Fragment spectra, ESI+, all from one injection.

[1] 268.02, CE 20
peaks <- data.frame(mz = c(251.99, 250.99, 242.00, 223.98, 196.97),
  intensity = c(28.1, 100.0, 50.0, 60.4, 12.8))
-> Reads as inorganic or metal-containing ion. A better scan would help confirm this. RT = 31.7 min

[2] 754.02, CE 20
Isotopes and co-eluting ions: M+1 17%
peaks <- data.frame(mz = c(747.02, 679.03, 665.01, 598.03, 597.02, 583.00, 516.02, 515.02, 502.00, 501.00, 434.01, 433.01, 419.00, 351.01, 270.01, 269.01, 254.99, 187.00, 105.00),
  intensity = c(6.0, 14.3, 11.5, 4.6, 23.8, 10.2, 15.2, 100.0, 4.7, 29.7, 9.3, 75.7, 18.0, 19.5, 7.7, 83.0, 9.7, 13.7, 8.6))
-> Reads as multiply charged ion. This ion alone may not settle the call. RT = 17.6 min

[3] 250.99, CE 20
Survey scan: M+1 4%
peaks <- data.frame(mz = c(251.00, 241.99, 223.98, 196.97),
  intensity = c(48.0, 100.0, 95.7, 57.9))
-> Reads as inorganic or metal-containing ion. A better scan would help confirm this. RT = 34.9 min

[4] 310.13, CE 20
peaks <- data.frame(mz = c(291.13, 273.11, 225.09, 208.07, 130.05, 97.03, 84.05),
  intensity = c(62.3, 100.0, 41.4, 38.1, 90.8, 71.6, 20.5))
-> Best ion formula, uncertain: C11H21N2O8+. The selected precursor is its M+1 isotope peak. RT = 11.3 min

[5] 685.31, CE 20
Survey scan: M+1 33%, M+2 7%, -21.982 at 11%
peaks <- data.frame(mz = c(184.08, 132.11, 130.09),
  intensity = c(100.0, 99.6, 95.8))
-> Reads as multiply charged ion. This ion alone may not settle the call. RT = 9.4 min

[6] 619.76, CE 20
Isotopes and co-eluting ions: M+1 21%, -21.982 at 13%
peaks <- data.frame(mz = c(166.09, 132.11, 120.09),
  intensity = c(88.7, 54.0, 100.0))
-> Reads as multiply charged ion. This ion alone may not settle the call. RT = 9.3 min

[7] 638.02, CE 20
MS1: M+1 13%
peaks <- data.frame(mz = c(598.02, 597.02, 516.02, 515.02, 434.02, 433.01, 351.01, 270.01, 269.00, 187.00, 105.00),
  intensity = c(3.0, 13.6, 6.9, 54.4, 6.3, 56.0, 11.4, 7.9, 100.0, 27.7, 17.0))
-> Reads as multiply charged ion. This ion alone may not settle the call. RT = 17.5 min

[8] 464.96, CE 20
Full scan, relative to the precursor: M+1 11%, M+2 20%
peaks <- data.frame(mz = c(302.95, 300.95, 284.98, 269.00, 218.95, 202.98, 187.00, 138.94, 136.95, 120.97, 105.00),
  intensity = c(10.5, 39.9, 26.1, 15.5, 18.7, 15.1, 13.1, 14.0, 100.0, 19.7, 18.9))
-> Reads as inorganic or metal-containing ion. A better scan would help confirm this. RT = 18.1 min

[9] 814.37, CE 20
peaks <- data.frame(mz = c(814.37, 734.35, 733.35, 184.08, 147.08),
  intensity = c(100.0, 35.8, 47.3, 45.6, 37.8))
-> Reads as multiply charged ion. This ion alone may not settle the call. RT = 10.2 min

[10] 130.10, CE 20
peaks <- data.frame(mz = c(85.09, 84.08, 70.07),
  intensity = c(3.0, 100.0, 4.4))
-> Best ion formula, uncertain: C5H12N3O+. A better scan would help confirm this. RT = 16.3 min

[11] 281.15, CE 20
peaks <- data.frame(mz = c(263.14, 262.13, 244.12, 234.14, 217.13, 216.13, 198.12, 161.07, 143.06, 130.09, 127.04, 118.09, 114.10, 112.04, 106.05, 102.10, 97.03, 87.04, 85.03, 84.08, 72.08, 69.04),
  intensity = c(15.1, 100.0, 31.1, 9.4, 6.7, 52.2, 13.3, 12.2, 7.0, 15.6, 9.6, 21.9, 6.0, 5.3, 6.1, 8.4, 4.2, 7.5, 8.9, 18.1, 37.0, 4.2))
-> Best ion formula, uncertain: C19H21O2+. This spectrum alone may not be enough to confirm it. RT = 10.7 min

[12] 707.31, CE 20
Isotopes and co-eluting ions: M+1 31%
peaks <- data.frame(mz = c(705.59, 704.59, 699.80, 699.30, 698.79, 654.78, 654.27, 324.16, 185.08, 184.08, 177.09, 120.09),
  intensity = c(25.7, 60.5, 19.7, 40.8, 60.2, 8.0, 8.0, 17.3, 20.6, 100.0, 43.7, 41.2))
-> Reads as multiply charged ion. This ion alone may not settle the call. RT = 9.1 min

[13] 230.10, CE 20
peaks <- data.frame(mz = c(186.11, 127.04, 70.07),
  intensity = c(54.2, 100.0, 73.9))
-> Best ion formula, uncertain: C7H20NO5S+. This ion alone may not settle the call. RT = 9.7 min

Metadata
Organism: Homo sapiens
Acquired on: Bruker Impact II QqTOF
This injection: material: serum; clinical group: compensated NAFLD-related cirrhosis; method: HILIC; SeQuant ZIC-pHILIC Column; Bruker Impact II QqTOF; chromatography: HILIC; SeQuant ZIC-pHILIC Column
Study: Cirrhosis-related metabolomics study
